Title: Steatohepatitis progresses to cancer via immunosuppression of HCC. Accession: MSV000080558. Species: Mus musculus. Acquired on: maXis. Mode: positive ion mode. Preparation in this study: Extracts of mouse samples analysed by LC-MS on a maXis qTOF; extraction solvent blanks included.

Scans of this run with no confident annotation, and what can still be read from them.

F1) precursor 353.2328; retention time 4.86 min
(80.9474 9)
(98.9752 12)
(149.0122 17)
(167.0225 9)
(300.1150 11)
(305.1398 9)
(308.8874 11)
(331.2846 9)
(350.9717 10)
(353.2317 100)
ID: Tentative composition C20H33O5+.

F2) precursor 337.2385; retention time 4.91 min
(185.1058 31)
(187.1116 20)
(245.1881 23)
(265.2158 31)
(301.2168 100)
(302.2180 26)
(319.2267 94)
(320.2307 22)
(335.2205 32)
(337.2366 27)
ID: Likely formula C20H32O4 ([M+H]+, ion C20H33O4+).

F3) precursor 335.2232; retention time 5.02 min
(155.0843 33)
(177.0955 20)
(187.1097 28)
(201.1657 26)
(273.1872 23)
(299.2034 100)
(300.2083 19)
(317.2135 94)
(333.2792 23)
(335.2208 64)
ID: Tentative composition C20H31O4+. Another ion of the same compound would help confirm this.

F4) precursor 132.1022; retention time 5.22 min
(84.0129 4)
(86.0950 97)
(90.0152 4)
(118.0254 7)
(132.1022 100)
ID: Ion formula C6H14NO2+; adduct and structure open. This scan alone may not settle the call.

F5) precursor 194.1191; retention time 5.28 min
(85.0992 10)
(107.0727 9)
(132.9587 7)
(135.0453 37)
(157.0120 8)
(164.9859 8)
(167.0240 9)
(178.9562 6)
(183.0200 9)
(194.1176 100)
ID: Tentative composition C11H16NO2+. This scan alone may not settle the call.

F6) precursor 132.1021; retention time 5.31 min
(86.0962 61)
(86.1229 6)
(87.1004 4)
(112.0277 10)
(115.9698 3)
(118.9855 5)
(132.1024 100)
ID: Likely formula C6H13NO2 ([M+H]+, ion C6H14NO2+). Likely class: Carboxylic acids and derivatives. This scan alone may not settle the call. (p = 0.92).
Fragment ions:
- 86.0962 C5H12N+ (loss of CH2O2)
- 132.1024 C6H14NO2+ precursor
Candidates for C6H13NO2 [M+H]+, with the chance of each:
- Leucine, CC(C)CC(N)C(=O)O, p=0.41
- Isoleucine, CCC(C)C(N)C(=O)O, p=0.08
- other, p=0.51

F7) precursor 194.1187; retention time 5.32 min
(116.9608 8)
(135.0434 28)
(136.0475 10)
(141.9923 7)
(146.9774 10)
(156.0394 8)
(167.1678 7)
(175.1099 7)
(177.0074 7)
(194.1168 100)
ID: Tentative composition C11H16NO2+. This scan alone may not settle the call.

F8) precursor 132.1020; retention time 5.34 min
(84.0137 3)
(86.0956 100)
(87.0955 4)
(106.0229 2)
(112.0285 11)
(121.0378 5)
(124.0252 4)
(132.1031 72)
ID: Likely formula C6H13NO2 ([M+H]+, ion C6H14NO2+). Likely class: Carboxylic acids and derivatives. This scan alone may not settle the call. (p = 0.92).
Fragment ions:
- 86.0956 C5H12N+ (loss of CH2O2)
- 132.1031 C6H14NO2+ precursor
Candidates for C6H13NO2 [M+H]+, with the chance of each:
- Leucine, CC(C)CC(N)C(=O)O, p=0.19
- Isoleucine, CCC(C)C(N)C(=O)O, p=0.04
- other, p=0.77

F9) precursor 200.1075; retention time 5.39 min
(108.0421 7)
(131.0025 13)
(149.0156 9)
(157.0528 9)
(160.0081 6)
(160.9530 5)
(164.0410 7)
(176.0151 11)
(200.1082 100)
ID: Tentative composition C13H14NO+. This scan alone may not settle the call.

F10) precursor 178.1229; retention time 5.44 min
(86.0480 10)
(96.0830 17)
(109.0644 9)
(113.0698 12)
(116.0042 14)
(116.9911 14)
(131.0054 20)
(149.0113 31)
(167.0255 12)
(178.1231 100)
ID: Tentative composition C11H16NO+. This scan alone may not settle the call. Some main peaks are unassigned, so the spectrum may be mixed.

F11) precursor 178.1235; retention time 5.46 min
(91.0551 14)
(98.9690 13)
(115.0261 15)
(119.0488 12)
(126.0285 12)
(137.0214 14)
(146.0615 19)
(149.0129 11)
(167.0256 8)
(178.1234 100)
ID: Tentative composition C11H16NO+. This scan alone may not settle the call.

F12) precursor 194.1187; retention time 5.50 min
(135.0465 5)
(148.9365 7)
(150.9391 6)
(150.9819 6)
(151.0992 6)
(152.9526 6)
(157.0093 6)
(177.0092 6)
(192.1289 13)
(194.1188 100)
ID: Tentative composition C11H16NO2+. This scan alone may not settle the call.

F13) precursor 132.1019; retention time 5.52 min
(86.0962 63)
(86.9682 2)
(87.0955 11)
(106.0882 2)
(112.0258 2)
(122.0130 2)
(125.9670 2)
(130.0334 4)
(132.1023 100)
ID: Tentatively Leucine, CC(C)CC(N)C(=O)O or a related isomer (C6H13NO2, [M+H]+). (p = 0.60).
Fragment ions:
- 86.0962 C5H12N+ (loss of CH2O2)
- 132.1023 C6H14NO2+ precursor
Candidates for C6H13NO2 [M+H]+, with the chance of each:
- Leucine, CC(C)CC(N)C(=O)O, p=0.60
- Isoleucine, CCC(C)C(N)C(=O)O, p=0.07
- other, p=0.33

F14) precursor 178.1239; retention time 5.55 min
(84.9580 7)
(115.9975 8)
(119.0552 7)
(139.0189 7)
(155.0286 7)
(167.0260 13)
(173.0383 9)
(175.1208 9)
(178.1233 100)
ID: Tentative composition C11H16NO+. This scan alone may not settle the call.

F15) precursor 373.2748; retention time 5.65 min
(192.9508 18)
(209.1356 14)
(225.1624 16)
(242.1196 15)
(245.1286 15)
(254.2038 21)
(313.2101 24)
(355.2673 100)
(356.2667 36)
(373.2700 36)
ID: Tentative composition C24H37O3+. Some main peaks are unassigned, so the spectrum may be mixed.

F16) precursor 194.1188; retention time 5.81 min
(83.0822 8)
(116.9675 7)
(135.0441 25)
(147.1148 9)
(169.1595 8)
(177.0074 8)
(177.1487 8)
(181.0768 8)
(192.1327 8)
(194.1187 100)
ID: Tentative composition C11H16NO2+. This scan alone may not settle the call.

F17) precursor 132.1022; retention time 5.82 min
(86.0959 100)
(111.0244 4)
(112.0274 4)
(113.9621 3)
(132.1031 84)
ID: Tentatively Leucine, CC(C)CC(N)C(=O)O or a related isomer (C6H13NO2, [M+H]+). Likely class: Carboxylic acids and derivatives. (p = 0.64).
Fragment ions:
- 86.0959 C5H12N+ (loss of CH2O2)
- 132.1031 C6H14NO2+ precursor
Candidates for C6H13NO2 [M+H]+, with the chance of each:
- Leucine, CC(C)CC(N)C(=O)O, p=0.64
- Isoleucine, CCC(C)C(N)C(=O)O, p=0.06
- other, p=0.30

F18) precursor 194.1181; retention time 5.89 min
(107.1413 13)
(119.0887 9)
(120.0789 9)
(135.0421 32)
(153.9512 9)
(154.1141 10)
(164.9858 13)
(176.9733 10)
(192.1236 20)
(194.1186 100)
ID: Tentative composition C11H16NO2+.

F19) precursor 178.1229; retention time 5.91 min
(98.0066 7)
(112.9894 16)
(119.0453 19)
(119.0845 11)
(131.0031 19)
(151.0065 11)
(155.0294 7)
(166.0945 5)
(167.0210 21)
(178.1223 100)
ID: Ion formula C11H16NO+; adduct and structure open. This scan alone may not settle the call.

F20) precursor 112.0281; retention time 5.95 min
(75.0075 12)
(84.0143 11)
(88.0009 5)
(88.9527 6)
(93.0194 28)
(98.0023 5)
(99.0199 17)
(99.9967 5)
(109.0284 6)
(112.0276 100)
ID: Formula: undetermined. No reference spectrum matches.

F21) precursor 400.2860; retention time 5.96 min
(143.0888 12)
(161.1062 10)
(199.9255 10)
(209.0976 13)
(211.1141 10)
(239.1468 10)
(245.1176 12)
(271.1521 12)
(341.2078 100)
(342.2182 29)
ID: Tentative composition C25H38NO3+. This scan alone may not settle the call.

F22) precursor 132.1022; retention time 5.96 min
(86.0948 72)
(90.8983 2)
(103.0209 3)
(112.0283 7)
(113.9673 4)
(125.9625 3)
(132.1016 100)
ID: Ion formula C6H14NO2+; adduct and structure open. This scan alone may not settle the call.

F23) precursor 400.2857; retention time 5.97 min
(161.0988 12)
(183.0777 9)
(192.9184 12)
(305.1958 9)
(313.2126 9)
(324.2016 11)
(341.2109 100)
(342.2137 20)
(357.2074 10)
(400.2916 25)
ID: Tentative composition C25H38NO3+. (p = 0.78).
Fragment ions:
- 341.2109 C22H29O3+ (loss of C3H9N)

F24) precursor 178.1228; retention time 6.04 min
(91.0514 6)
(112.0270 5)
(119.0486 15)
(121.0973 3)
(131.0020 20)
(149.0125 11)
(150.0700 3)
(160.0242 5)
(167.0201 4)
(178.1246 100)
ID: Losses from the precursor: C3H9N to 119.0486. Formula: undetermined. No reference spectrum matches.

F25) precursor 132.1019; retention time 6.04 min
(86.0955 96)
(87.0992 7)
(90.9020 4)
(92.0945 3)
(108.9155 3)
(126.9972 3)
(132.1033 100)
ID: Ion formula C6H14NO2+; adduct and structure open. This scan alone may not settle the call.

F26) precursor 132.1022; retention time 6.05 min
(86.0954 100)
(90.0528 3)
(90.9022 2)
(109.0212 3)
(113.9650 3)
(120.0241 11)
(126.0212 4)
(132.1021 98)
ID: Ion formula C6H14NO2+; adduct and structure open. This scan alone may not settle the call.

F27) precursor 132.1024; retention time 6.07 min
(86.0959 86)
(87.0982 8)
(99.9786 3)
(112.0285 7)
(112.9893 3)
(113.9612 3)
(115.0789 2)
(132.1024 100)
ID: Tentatively Leucine, CC(C)CC(N)C(=O)O or a related isomer (C6H13NO2, [M+H]+). Likely class: Carboxylic acids and derivatives. (p = 0.61).
Fragment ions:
- 86.0959 C5H12N+ (loss of CH2O2)
- 132.1024 C6H14NO2+ precursor
Candidates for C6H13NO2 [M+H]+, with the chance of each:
- Leucine, CC(C)CC(N)C(=O)O, p=0.61
- Isoleucine, CCC(C)C(N)C(=O)O, p=0.07
- other, p=0.32

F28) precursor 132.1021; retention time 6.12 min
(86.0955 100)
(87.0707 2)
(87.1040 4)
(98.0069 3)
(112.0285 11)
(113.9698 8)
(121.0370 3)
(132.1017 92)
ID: Ion formula C6H14NO2+; adduct and structure open. This scan alone may not settle the call.

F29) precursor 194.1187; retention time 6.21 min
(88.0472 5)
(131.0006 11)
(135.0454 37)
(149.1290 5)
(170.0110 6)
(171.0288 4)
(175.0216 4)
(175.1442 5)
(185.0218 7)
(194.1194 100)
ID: Tentative composition C11H16NO2+. This scan alone may not settle the call.

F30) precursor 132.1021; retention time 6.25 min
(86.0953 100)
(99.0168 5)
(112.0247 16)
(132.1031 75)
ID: Ion formula C6H14NO2+; adduct and structure open. This scan alone may not settle the call.

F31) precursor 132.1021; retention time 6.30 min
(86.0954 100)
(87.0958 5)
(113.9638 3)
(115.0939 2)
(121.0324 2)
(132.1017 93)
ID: Ion formula C6H14NO2+; adduct and structure open. This scan alone may not settle the call.

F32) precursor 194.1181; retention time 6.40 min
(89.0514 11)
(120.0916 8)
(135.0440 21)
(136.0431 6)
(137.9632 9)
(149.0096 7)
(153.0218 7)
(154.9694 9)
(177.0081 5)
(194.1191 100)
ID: Tentative composition C11H16NO2+.

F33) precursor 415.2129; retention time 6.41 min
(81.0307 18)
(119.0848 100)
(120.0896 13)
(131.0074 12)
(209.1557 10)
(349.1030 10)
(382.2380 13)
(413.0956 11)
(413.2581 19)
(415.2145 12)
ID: Likely formula C24H30O6 ([M+H]+, ion C24H31O6+). (p = 0.74).
Fragment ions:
- 119.0848 C9H11+
- 415.2145 C24H31O6+ precursor

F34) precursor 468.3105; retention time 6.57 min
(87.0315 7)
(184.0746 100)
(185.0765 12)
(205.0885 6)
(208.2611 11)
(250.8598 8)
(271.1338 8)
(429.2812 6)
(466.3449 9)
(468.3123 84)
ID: Tentative composition C22H47NO7P+. Likely class: Glycerophospholipids. (p = 0.66).
Fragment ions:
- 184.0746 C5H15NO4P+
- 468.3123 C22H47NO7P+ precursor
